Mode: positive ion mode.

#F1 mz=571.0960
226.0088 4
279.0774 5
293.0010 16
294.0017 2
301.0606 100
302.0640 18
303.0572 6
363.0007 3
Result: Formula candidates: C25H23N4O8S2+ (100% of fragment height). Observed at 156 s.

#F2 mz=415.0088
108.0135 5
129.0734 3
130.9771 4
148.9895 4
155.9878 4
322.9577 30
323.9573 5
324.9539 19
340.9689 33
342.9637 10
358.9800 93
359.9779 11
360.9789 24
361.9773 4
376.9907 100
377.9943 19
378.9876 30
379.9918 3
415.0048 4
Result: Reads as inorganic or metal-containing ion. Confidence 0.80. Observed at 172 s.

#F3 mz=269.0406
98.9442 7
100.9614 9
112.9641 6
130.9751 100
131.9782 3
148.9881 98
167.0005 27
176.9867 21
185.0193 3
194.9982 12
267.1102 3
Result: Reads as inorganic or metal-containing ion. Confidence 0.80. Observed at 190 s.

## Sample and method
Instrument: impact HD
Run type: pooled QC
Data set: Human Skin Microbiome Isolates
Repository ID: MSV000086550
